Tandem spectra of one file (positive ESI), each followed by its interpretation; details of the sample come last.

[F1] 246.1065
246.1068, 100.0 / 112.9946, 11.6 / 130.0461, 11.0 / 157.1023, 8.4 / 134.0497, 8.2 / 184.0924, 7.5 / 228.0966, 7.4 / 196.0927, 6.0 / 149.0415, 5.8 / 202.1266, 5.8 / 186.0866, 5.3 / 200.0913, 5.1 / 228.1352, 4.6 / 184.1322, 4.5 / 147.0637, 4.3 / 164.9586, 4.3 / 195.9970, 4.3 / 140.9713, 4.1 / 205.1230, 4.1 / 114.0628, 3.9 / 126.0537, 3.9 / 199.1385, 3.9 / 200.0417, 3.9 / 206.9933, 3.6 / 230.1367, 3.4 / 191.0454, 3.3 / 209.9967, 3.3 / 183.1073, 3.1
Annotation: Neutral losses: H2O to 228.0966, C2H4O2 to 186.0866, C5H8O4 to 114.0628. Observed at 0.3 min.

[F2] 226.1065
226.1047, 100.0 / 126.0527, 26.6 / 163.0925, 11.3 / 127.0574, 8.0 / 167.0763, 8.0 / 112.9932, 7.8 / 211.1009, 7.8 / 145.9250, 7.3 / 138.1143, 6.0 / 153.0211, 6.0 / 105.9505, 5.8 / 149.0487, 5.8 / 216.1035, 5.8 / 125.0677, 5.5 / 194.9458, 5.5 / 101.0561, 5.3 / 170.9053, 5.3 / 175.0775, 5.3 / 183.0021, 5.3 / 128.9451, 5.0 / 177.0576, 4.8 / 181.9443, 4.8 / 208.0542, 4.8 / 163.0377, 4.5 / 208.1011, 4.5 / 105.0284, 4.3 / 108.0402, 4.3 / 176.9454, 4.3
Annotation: Tentative composition C11H16NO4+. This scan alone may not settle the call. Observed at 0.4 min.

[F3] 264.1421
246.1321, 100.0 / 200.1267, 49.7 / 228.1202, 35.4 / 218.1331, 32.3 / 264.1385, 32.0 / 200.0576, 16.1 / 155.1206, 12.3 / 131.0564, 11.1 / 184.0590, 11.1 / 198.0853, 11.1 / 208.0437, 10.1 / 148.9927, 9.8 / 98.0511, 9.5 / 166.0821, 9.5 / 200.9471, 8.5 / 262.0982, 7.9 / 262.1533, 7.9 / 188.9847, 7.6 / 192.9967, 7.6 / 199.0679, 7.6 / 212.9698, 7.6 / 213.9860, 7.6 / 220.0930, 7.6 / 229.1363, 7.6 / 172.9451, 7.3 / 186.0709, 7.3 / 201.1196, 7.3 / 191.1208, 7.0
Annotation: Tentative composition C11H22NO6+. This scan alone may not settle the call. Observed at 0.4 min.
Peak assignments: 184.0590 C8H10NO4+; 200.1267 C10H18NO3+; 228.1202 C11H18NO4+; 246.1321 C11H20NO5+

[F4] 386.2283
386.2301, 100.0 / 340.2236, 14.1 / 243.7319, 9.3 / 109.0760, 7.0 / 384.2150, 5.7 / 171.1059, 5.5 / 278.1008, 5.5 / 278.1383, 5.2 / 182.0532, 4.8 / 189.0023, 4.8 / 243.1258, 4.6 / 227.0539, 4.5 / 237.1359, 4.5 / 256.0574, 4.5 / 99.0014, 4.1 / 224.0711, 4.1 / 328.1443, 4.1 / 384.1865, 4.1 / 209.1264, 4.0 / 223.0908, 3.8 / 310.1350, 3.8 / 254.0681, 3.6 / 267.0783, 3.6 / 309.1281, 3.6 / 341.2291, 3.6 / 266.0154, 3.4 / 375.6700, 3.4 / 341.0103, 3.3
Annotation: Neutral losses: CH2O2 to 340.2236. Small ions: 109.0760 C6H9N2+. Observed at 2.1 min.

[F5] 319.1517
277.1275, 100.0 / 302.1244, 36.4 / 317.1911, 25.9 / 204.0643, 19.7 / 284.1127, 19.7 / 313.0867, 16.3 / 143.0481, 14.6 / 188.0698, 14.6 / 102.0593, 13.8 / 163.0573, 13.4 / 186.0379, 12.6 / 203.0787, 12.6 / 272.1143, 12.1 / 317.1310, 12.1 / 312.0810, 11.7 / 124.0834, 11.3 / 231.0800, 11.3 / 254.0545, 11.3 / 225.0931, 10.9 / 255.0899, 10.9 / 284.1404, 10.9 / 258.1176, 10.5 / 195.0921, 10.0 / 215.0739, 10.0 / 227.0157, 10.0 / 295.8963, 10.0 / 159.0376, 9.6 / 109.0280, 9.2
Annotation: Neutral losses: NH3 to 302.1244, H2O + NH3 to 284.1127. Candidate ion formulas, none certain: C13H23N2O7+ (score 0.16, explains 56%). Observed at 2.2 min.

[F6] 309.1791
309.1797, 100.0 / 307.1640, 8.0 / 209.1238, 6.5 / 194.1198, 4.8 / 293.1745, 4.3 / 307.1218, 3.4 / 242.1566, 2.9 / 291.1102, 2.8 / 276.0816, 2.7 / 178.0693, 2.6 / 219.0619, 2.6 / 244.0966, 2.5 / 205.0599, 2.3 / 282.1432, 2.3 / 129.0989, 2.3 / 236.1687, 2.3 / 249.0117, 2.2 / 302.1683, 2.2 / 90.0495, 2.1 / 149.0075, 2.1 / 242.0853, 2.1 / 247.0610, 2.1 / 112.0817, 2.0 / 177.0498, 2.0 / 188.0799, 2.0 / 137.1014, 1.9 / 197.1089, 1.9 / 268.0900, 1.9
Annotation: Tentative composition C16H25N2O4+. This spectrum alone may not be enough to confirm it. Observed at 2.3 min.

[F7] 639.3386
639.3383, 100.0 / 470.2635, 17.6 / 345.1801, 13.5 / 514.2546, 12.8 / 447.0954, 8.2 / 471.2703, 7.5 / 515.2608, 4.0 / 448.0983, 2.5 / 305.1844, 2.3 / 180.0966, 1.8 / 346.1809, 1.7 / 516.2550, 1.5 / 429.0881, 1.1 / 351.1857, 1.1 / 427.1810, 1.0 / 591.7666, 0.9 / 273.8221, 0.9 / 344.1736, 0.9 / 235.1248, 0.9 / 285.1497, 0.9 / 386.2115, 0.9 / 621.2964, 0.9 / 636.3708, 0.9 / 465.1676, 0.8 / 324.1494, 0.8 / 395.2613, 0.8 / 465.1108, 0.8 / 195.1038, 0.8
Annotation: Tentative composition C34H47N4O8+. Observed at 2.9 min.
Peak assignments: 180.0966 C5H14N3O4+; 305.1844 C17H25N2O3+; 324.1494 C22H18N3+; 344.1736 C22H22N3O+; 465.1676 C25H25N2O7+; 516.2550 C28H38NO8+; 639.3383 C34H47N4O8+ (precursor)

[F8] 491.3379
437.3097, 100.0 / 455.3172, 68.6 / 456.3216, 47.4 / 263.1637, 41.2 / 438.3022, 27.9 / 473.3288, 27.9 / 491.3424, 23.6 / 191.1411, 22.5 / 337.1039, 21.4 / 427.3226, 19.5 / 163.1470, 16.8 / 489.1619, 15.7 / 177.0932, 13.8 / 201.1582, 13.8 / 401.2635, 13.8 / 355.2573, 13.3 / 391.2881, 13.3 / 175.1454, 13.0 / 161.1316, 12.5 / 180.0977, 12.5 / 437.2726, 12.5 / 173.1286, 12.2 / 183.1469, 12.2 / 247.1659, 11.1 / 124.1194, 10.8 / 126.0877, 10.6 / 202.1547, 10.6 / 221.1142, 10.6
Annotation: Tentative composition C29H47O6+. Observed at 3.1 min.

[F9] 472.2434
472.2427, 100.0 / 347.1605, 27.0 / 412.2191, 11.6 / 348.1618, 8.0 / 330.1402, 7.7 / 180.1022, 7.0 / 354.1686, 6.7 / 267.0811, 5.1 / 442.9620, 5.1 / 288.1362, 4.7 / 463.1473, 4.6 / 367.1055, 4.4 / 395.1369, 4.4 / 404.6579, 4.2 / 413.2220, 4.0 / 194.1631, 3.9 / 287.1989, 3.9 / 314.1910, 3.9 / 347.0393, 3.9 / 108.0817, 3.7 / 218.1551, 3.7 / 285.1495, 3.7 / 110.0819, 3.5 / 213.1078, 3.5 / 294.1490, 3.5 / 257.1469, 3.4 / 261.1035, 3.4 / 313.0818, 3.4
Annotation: Neutral losses: C2H4O2 to 412.2191. Small ions: 108.0817 C7H10N+. Observed at 3.2 min.

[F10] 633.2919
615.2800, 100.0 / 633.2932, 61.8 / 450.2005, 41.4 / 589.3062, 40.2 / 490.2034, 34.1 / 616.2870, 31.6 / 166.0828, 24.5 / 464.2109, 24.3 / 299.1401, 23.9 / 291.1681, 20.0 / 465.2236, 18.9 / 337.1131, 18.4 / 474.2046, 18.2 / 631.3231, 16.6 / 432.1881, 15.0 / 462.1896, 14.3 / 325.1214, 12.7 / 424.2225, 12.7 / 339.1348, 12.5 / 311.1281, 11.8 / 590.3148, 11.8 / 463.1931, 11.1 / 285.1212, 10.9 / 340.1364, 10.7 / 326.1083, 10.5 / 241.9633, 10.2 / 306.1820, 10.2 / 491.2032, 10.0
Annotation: Neutral losses: H2O to 615.2800. Candidate ion formulas, none certain: C39H41N2O6+ (score 0.12, explains 92%); C35H47NaO7P+ (score 0.09, explains 96%). Observed at 3.2 min.

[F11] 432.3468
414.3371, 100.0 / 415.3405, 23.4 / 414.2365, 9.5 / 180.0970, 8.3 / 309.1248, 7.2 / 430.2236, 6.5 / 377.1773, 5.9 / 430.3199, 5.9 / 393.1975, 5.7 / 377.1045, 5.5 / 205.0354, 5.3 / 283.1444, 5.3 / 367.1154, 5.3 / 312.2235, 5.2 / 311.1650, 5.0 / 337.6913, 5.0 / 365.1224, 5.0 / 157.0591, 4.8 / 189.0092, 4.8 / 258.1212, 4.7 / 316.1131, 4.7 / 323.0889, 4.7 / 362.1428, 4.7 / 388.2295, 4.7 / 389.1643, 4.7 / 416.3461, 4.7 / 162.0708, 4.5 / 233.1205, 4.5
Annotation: Tentative composition C27H46NO3+. Observed at 3.3 min.
Peak assignments: 414.3371 C27H44NO2+

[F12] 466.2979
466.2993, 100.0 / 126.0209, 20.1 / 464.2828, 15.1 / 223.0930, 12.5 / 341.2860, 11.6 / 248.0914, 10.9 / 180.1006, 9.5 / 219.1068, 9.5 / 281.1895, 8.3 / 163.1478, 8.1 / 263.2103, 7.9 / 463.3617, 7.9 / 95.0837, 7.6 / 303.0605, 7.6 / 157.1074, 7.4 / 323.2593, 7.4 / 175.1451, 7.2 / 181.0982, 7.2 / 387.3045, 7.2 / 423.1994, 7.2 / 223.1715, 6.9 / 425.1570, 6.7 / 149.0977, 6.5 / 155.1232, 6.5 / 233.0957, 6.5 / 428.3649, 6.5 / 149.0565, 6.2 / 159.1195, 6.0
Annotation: [M+H-H2O]+ of C26H45NO5S; a weak lead is Taurolithocholic acid, CC(CCC(=O)NCCS(=O)(=O)O)C1CCC2C3CCC4CC(O)CCC4(C)C3CCC12C or something close to it. Observed at 3.6 min.

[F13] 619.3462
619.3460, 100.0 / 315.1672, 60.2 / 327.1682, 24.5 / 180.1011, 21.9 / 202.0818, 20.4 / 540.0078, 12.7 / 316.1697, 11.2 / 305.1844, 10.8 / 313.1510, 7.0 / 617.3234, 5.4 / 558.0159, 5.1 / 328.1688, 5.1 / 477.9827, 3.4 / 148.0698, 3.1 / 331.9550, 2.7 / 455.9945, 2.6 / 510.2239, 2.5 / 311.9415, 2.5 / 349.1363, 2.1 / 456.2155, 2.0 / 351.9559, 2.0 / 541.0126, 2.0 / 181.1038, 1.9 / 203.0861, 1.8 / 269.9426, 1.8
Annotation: Tentatively Stercobilinogen, CCC1C(=O)NC(Cc2[nH]c(Cc3[nH]c(CC4NC(=O)C(C)C4CC)c(C)c3CCC(=O)O)c(CCC(=O)O)c2C)C1C (C33H48N4O6, [M+Na]+). Observed at 3.7 min.
Peak assignments: 148.0698 C4H10N3O3+; 180.1011 C10H14NO2+; 619.3460 C33H48N4NaO6+ (precursor)
Candidates for C33H48N4O6 [M+Na]+, with the chance of each: Stercobilinogen, CCC1C(=O)NC(Cc2[nH]c(Cc3[nH]c(CC4NC(=O)C(C)C4CC)c(C)c3CCC(=O)O)c(CCC(=O)O)c2C)C1C: 69%; none of these: 31%

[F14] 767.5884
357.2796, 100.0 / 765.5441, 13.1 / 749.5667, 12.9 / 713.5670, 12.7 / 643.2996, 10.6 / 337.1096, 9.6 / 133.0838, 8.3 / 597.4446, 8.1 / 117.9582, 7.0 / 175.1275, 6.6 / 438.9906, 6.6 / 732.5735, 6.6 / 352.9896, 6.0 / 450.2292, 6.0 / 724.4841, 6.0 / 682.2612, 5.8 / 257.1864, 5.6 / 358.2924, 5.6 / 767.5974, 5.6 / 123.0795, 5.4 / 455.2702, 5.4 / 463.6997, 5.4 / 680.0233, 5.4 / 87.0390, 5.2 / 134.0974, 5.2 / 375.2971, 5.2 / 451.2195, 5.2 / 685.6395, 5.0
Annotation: Likely CC(CCC(=O)O)C1CCC2C3C(O)CC4CC(OC(=O)CCC(C)C5CCC6C7CCC8CC(O)CCC8(C)C7CC(O)C56C)CCC4(C)C3CCC12C or a close isomer (C48H78O7, [M+H]+). Likely class: Steroids and steroid derivatives. This scan alone may not settle the call. Observed at 5.8 min.
Peak assignments: 123.0795 C8H11O+; 257.1864 C18H25O+; 357.2796 C24H37O2+; 597.4446 C38H61O5+; 713.5670 C45H77O6+; 749.5667 C48H77O6+
Candidates for C48H78O7 [M+H]+, with the chance of each: CC(CCC(=O)OC1CCC2(C)C(CCC3C2CC(O)C2(C)C(C(C)CCC(=O)O)CCC32)C1)C1CCC2C3CCC4CC(O)CCC4(C)C3CC(O)C12C: 6%; CC(CCC(=O)OC1CCC2(C)C(C1)CC(O)C1C2CCC2(C)C(C(C)CCC(=O)O)CCC12)C1CCC2C3C(O)CC4CC(O)CCC4(C)C3CCC12C: 5%; CC(CCC(=O)O)C1CCC2C3C(O)CC4CC(OC(=O)CCC(C)C5CCC6C7CCC8CC(O)CCC8(C)C7CC(O)C56C)CCC4(C)C3CCC12C: 3%; none of these: 86%

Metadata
Sample origin: Homo sapiens
Mass spectrometer: maXis
Clinical group: healthy
Material: feces
Dataset: DrugMetabolism
Keywords: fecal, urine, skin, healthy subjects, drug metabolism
